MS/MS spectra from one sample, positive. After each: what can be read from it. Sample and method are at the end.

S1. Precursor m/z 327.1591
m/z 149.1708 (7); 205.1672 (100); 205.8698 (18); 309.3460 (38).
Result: The ion is C20H23O4+. This scan alone may not settle the call. Much of the strong signal is not assigned to this ion. Retention time: 576 s.

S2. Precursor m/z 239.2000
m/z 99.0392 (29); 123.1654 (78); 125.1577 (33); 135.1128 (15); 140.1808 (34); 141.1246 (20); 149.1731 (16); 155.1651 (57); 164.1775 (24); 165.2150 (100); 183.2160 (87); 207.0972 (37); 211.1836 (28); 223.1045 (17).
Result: Best ion formula, uncertain: C15H27O2+. This scan alone may not settle the call. Much of the strong signal is not assigned to this ion. Retention time: 577 s.

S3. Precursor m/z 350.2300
m/z 123.1170 (4) (C9H15+); 149.0597 (58) (C9H9O2+); 184.1694 (17) (C11H22NO+); 193.0858 (57) (C11H13O3+); 210.1123 (26) (C11H16NO3+); 250.1438 (90) (C14H20NO3+); 350.2328 (100) (C20H32NO4+ precursor).
Result: Ion C20H32NO4+, likely [M+H]+ of C20H31NO4; structure open. Confidence 0.75. Retention time: 582 s.
Possible structures for C20H31NO4 [M+H]+ (probability): CC(=O)c1ccc(OCC(O)CN2C(C)(C)CC(O)CC2(C)C)cc1: 0.15 | CC(=O)c1ccccc1OCC(O)CN1C(C)(C)CC(O)CC1(C)C: 0.05 | something else: 0.80

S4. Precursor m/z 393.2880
m/z 140.1069 (100) (C8H14NO+); 308.1970 (6) (C16H26N3O3+ (C5H11N lost)); 309.2001 (11); 320.2227 (3); 337.1508 (4); 375.2431 (4); 376.2603 (5) (C21H34N3O3+ (NH3 lost)).
Result: Best ion formula, uncertain: C21H37N4O3+. This scan alone may not settle the call. Confidence 0.57. Retention time: 585 s.

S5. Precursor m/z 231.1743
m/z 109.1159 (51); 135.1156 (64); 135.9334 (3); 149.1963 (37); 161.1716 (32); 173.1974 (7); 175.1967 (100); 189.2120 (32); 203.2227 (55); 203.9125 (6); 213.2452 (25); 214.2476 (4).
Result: The ion is C16H23O+. This scan alone may not settle the call. Much of the strong signal is not assigned to this ion. Retention time: 591 s.

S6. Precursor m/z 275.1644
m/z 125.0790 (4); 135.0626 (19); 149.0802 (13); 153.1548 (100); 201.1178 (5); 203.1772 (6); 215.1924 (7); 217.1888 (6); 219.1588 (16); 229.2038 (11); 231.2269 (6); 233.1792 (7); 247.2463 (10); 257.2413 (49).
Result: The ion is C17H23O3+. This scan alone may not settle the call. Much of the strong signal is not assigned to this ion. Retention time: 591 s.

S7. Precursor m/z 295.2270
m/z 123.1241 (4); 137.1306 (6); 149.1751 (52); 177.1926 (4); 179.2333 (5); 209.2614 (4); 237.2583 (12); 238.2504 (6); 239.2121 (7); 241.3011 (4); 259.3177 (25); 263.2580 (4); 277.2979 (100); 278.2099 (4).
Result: The ion is C18H31O3+. This scan alone may not settle the call. Much of the strong signal is not assigned to this ion. Retention time: 594 s.

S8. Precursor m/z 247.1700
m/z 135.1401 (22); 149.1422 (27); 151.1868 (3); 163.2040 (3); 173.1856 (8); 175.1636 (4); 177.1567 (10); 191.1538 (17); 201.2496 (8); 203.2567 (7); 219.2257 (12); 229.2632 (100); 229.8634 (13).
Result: The ion is C16H23O2+. This scan alone may not settle the call. Much of the strong signal is not assigned to this ion. Retention time: 596 s.

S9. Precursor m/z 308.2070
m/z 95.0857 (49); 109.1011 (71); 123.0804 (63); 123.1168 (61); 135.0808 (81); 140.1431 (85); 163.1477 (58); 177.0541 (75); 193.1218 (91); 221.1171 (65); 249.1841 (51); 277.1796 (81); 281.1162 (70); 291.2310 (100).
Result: Small ions: 163.1477 C12H19+, 140.1431 C9H18N+, 95.0857 C7H11+. Retention time: 596 s.

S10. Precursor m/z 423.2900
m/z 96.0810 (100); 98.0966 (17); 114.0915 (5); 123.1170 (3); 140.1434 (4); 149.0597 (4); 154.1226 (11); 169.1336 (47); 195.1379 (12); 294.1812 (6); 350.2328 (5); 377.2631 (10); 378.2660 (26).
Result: Small ions: 98.0966 C6H12N+, 96.0810 C6H10N+. Retention time: 598 s.

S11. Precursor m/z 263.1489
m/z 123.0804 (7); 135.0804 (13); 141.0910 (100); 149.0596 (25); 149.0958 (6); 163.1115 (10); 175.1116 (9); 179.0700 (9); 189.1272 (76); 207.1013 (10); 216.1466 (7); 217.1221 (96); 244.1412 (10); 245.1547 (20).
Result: Candidate ion formulas, none certain: C13H19N4O2+ 0.19. Retention time: 600 s.

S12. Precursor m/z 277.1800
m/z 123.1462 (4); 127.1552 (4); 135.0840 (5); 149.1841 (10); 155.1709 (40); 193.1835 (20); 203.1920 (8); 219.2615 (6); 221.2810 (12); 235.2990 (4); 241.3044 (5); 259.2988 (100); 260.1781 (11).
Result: Best ion formula, uncertain: C17H25O3+. This scan alone may not settle the call. Much of the strong signal is not assigned to this ion. Retention time: 603 s.

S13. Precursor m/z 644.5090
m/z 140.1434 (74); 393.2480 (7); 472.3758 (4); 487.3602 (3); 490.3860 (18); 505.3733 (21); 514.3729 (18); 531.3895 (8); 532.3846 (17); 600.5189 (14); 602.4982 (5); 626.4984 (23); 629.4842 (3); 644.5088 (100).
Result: Candidate ion formulas, none certain: C36H70NO8+ 0.84. The first would be C36H69NO8 as [M+H]+. Under C36H70NO8+: fragments: 626.4984 C36H68NO7+, 602.4982 C34H68NO7+, 600.5189 C35H70NO6+, 532.3846 C28H54NO8+, 531.3895 C29H55O8+, 514.3729 C28H52NO7+, 505.3733 C27H53O8+, 487.3602 C27H51O7+, 393.2480 C19H37O8+, 140.1434 C9H18N+. Mass differences fit H2O to 626.4984, CO2 to 600.5189. Retention time: 603 s.

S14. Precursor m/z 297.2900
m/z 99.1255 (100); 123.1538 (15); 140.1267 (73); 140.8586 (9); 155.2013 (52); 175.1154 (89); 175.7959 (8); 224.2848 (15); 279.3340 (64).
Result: Best ion formula, uncertain: C18H37N2O+. This scan alone may not settle the call. Much of the strong signal is not assigned to this ion. Retention time: 605 s.

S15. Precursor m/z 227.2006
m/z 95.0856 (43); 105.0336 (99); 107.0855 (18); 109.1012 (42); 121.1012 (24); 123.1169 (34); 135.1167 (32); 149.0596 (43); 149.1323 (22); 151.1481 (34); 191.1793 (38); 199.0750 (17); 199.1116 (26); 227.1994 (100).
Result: The ion is C14H27O2+. Retention time: 609 s.

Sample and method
Species: Homo sapiens
MS platform: LTQ Orbitrap Velos
Study design: Lipidomics of primary human airway epithelial cells infected with icMERS-CoV or mock-infected, sampled over a 0-48 h time course. The study asks how the host lipid profile changes during coronavirus infection.
Treatment: icMERS-CoV infection
Time: 48 h
Material: primary human airway epithelial cells
Method: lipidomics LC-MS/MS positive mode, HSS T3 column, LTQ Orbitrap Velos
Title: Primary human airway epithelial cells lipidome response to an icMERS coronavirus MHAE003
